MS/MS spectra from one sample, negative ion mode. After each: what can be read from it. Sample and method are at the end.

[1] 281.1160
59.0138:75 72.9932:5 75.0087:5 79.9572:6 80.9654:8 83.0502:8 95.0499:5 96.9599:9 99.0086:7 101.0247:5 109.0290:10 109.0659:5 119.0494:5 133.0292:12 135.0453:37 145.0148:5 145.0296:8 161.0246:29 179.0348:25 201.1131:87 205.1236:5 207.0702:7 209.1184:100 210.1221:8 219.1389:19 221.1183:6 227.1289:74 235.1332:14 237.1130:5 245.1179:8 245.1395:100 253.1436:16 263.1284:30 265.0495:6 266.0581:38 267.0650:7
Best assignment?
Tentative composition C12H22ClO5-. CE 27.5.
Peak formulas, by exact mass: 59.0138: C2H3O2- | 72.9932: C2HO3- | 75.0087: C2H3O3- | 83.0502: C5H7O- loss of C7H15ClO4 | 95.0499: C6H7O- loss of C6H15ClO4 | 99.0086: C4H3O3- loss of C8H19ClO2 | 101.0247: C4H5O3- loss of C8H17ClO2 | 109.0290: C6H5O2- loss of C6H17ClO3 | 109.0659: C7H9O- loss of C5H13ClO4 | 119.0494: C8H7O- loss of C4H15ClO4 | 135.0453: C8H7O2- loss of C4H15ClO3 | 201.1131: C10H17O4- loss of C2H5ClO | 209.1184: C12H17O3- loss of H5ClO2 | 227.1289: C12H19O4- loss of H3ClO | 245.1395: C12H21O5- loss of HCl

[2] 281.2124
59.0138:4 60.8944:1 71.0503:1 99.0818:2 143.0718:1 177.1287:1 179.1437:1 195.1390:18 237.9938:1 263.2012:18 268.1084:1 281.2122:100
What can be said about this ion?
A weak lead: FA 17:2;O, C17H30O3, [M-H]-. CE 27.5.
Peak formulas, by exact mass: 59.0138: C2H3O2- | 99.0818: C6H11O- loss of C11H18O2 | 143.0718: C7H11O3- loss of C10H18 | 177.1287: C12H17O- loss of C5H12O2 | 179.1437: C12H19O- loss of C5H10O2 | 195.1390: C12H19O2- loss of C5H10O | 263.2012: C17H27O2- loss of H2O | 281.2122: C17H29O3- (precursor)

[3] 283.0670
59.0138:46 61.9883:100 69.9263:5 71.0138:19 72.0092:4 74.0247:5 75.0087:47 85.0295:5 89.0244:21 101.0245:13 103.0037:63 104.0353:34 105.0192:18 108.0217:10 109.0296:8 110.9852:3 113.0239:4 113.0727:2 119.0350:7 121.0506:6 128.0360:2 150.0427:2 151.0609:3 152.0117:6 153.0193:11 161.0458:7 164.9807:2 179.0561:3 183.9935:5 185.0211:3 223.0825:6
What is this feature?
Tentative composition C9H15O10-. CE 27.5.
Peak formulas, by exact mass: 59.0138: C2H3O2- | 71.0138: C3H3O2- | 75.0087: C2H3O3- | 85.0295: C4H5O2- loss of C5H10O8 | 89.0244: C3H5O3- loss of C6H10O7 | 101.0245: C4H5O3- loss of C5H10O7 | 103.0037: C3H3O4- loss of C6H12O6 | 105.0192: C3H5O4- loss of C6H10O6 | 108.0217: C6H4O2-• | 109.0296: C6H5O2- loss of C3H10O8 | 113.0239: C5H5O3- loss of C4H10O7 | 119.0350: C4H7O4- loss of C5H8O6 | 121.0506: C4H9O4- loss of C5H6O6 | 153.0193: C7H5O4- loss of C2H10O6 | 161.0458: C6H9O5- loss of C3H6O5

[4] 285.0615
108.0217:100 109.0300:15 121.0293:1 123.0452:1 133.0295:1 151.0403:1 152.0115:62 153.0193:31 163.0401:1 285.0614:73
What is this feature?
[M-H]- of C12H14O8; a weak lead is O=C(O)c1cc(OC2OCC(O)C(O)C2O)ccc1O or something close to it. Class: Organooxygen compounds. CE 27.5.
Ranked candidates for C12H14O8 [M-H]-: O=C(O)c1cc(OC2OCC(O)C(O)C2O)ccc1O: 41% | 2,3-dihydroxybenzoic acid, O=C(O)c1cccc(OC2OCC(O)C(O)C2O)c1O: 4% | not listed: 55%
Peak formulas, by exact mass: 108.0217: C6H4O2-• | 109.0300: C6H5O2- loss of C6H8O6 | 152.0115: C7H4O4-• | 153.0193: C7H5O4- loss of C5H8O4 | 285.0614: C12H13O8- (precursor)

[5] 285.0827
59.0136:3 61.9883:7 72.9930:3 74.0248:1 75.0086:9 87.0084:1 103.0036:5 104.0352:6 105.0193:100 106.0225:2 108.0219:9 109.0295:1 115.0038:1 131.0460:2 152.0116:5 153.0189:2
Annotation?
Tentatively O=C(OC(O)C(O)C(O)C(O)C(O)CO)C(O)CO (C9H18O10, [M-H]-). CE 27.5.
Ranked candidates for C9H18O10 [M-H]-: O=C(OC(O)C(O)C(O)C(O)C(O)CO)C(O)CO: 67% | 3-(1,2,3,4,5,6-hexahydroxyhexoxy)-2-hydroxypropanoic acid, O=C(O)C(O)COC(O)C(O)C(O)C(O)C(O)CO: 5% | not listed: 28%
Peak formulas, by exact mass: 75.0086: C2H3O3- | 103.0036: C3H3O4- loss of C6H14O6 | 105.0193: C3H5O4- loss of C6H12O6

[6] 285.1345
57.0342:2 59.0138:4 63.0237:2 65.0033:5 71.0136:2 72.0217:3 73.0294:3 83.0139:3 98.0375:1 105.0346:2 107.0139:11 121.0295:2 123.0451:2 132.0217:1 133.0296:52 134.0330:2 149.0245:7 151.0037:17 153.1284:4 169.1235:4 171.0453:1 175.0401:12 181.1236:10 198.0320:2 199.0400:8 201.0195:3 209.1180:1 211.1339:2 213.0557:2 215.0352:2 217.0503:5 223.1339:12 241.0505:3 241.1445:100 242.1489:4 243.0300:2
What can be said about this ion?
C14H21O6-; most likely C14H22O6 as [M-H]-. No structure assigned. CE 27.5.
Peak formulas, by exact mass: 59.0138: C2H3O2- | 65.0033: C4HO- | 133.0296: C8H5O2- loss of C6H16O4 | 149.0245: C8H5O3- loss of C6H16O3 | 153.1284: C10H17O- loss of C4H4O5 | 169.1235: C10H17O2- loss of C4H4O4 | 181.1236: C11H17O2- loss of C3H4O4 | 223.1339: C13H19O3- loss of CH2O3 | 241.1445: C13H21O4- loss of CO2

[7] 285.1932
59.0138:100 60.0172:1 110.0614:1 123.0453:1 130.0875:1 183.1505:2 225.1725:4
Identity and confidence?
C13H25N4O3-; most likely C13H26N4O3 as [M-H]-. No structure assigned. CE 27.5.
Peak formulas, by exact mass: 59.0138: C2H3O2-

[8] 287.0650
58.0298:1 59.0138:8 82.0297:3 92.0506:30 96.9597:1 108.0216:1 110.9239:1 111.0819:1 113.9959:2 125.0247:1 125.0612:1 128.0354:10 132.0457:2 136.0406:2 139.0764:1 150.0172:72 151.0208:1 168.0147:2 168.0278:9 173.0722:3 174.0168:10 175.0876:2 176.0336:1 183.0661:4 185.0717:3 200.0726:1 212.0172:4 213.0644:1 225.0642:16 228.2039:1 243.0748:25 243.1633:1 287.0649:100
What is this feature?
Tentative composition C12H10F3N2O3-. CE 27.5.
Peak formulas, by exact mass: 59.0138: C2H3O2- | 82.0297: C4H4NO- | 92.0506: C6H6N- loss of C6H4F3NO3 | 128.0354: C5H6NO3- loss of C7H4F3N | 212.0172: C9H4F2NO3- loss of C3H6FN | 225.0642: C11H8F3N2- loss of CH2O3 | 243.0748: C11H10F3N2O- loss of CO2 | 287.0649: C12H10F3N2O3- (precursor)

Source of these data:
Study organism: Rostellularia procumbens
Acquired on: Q Exactive
Dataset: Reference metabolome of Rostellularia procumbens, several tissues, redundant spectra removed
